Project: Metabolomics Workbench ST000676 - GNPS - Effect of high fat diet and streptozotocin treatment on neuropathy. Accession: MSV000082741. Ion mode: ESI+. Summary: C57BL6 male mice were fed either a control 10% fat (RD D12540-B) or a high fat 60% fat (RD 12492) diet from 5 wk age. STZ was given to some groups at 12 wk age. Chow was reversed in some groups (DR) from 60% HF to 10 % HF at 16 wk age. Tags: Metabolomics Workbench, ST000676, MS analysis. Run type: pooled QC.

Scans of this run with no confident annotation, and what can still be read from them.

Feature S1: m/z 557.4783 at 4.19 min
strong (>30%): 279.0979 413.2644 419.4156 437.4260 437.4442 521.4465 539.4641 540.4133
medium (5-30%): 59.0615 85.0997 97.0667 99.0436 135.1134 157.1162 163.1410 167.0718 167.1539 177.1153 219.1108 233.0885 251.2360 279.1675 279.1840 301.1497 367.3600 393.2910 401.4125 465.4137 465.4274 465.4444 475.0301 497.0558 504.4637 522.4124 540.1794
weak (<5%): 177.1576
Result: Mass differences fit H2O to 539.4641. Fragments with one fitting formula: 167.1539 C10H19N2+. Formula: undetermined. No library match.

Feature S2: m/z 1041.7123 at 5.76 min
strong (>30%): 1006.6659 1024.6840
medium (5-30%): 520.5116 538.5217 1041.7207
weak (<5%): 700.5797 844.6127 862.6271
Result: C52H101N2O18+; most likely C52H97NO18 as [M+NH4]+. No structure assigned. Class: Sphingolipids. (p = 0.98).
Structure candidates for C52H97NO18 [M+NH4]+, most likely first: CCCCCCCCCCCCCC=CC(O)C(COC1OC(CO)C(OC2OC(CO)C(OC3OC(CO)C(O)C(O)C3O)C(O)C2O)C(O)C1O)NC(=O)CCCCCCCCCCCCCCC: 0.30 | iGb3Cer d18:0/16:1, CCCCCCCCCC=CCCCCC(=O)NC(COC1OC(CO)C(OC2OC(CO)C(O)C(OC3OC(CO)C(O)C(O)C3O)C2O)C(O)C1O)C(O)CCCCCCCCCCCCCCC: 0.09 | CCCCCCCCCCCCCC=CC(O)C(COC1OC(COC2OC(COC3OC(CO)C(O)C(O)C3O)C(O)C(O)C2O)C(O)C(O)C1O)NC(=O)CCCCCCCCCCCCCCC: 0.06 | CCCCCCCCCCC=CCCCCCCCCCCCC(=O)NC(COC1OC(CO)C(OC2OC(CO)C(OC3OC(CO)C(O)C(O)C3O)C(O)C2O)C(O)C1O)C(O)CCCCCCC: 0.03 | other: 0.52
Annotated peaks: 862.6271: C46H88NO13+ (loss of C6H13NO5) | 1006.6659: C52H96NO17+ (loss of H2O + NH3) | 1024.6840: C52H98NO18+ (loss of NH3)

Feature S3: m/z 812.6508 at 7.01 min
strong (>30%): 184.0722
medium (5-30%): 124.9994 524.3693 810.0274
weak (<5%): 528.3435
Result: Ion formula probably C47H91NO7P+. (p = 0.83).
Annotated peaks: 124.9994: C2H6O4P+ | 184.0722: C5H15NO4P+ | 524.3693: C26H55NO7P+

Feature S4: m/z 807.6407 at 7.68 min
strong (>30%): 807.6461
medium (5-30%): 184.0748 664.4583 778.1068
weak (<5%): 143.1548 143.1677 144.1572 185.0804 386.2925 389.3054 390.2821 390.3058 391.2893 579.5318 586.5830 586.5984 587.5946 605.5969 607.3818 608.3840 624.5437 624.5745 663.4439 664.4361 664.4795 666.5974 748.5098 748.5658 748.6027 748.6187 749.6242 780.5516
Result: Mass differences fit C3H9N to 748.5658. Fragments with one fitting formula: 143.1548 C8H19N2+. Formula: undetermined. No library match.

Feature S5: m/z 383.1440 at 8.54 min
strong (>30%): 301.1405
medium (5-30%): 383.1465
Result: Ion formula probably C20H24NaO6+. (p = 0.67).
Annotated peaks: 301.1405: C16H22NaO4+ (loss of C4H2O2) | 383.1465: precursor

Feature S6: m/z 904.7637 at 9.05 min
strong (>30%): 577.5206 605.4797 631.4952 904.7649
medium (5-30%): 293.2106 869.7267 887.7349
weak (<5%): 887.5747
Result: Ion formula probably C55H102NO8+.
Annotated peaks: 293.2106: C18H29O3+ | 577.5206: C37H69O4+ | 605.4797: C37H65O6+ | 631.4952: C39H67O6+ | 869.7267: C55H97O7+ (loss of H2O + NH3) | 887.7349: C55H99O8+ (loss of NH3) | 904.7649: precursor

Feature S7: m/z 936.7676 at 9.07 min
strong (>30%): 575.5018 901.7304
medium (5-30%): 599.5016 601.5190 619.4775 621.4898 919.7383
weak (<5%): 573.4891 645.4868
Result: Ion formula probably C57H103NNaO7+. This ion alone may not settle the call. (p = 0.87).
Annotated peaks: 919.7383: C57H100NaO7+ (loss of NH3)

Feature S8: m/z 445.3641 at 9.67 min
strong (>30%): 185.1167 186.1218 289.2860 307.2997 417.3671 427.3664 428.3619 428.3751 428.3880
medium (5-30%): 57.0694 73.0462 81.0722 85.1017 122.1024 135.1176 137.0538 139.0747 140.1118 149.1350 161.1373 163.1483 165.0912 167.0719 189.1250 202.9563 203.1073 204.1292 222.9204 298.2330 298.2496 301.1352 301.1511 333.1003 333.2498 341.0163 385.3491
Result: Mass differences fit CO to 417.3671. Fragments with one fitting formula: 163.1483 C12H19+, 135.1176 C10H15+, 85.1017 C6H13+, 57.0694 C4H9+. Formula: undetermined. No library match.

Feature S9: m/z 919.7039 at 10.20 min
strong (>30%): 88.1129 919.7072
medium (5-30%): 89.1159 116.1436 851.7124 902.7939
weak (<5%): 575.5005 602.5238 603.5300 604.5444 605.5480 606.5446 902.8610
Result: Fragments with one fitting formula: 116.1436 C7H18N+, 88.1129 C5H14N+. Formula: undetermined. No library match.

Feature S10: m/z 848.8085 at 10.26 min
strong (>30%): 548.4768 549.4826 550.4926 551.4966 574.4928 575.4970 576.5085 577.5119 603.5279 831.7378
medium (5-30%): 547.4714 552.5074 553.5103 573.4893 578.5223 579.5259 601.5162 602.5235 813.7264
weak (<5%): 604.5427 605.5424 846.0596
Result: Ion formula probably C54H106NO5+. This ion alone may not settle the call.

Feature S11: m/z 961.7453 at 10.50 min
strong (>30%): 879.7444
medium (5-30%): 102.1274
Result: Ion formula probably C59H102NaO8+. This ion alone may not settle the call. (p = 0.50)

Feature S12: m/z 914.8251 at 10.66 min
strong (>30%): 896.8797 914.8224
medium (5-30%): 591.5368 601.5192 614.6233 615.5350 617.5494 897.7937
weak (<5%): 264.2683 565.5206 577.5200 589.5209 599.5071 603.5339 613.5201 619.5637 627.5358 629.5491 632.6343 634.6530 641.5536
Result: Ion formula C58H108NO6+; adduct and structure open. (p = 0.99).
Annotated peaks: 264.2683: C18H34N+ | 577.5200: C37H69O4+ | 591.5368: C38H71O4+ | 601.5192: C39H69O4+ | 603.5339: C39H71O4+ | 613.5201: C40H69O4+ | 614.6233: C42H80NO+ | 615.5350: C40H71O4+ | 617.5494: C40H73O4+ | 627.5358: C41H71O4+ | 632.6343: C42H82NO2+ | 634.6530: C42H84NO2+ | 641.5536: C42H73O4+ | 897.7937: C58H105O6+ (loss of NH3) | 914.8224: precursor

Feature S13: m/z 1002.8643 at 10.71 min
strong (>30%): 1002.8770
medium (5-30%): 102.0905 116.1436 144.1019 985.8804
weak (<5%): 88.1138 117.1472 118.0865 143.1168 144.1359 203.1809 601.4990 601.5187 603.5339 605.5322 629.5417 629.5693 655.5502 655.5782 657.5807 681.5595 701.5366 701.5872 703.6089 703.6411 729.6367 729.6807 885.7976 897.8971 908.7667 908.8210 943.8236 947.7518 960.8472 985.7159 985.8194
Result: Mass differences fit C2H2O to 960.8472. Fragments with one fitting formula: 118.0865 C5H12NO2+, 116.1436 C7H18N+. Formula: undetermined. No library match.
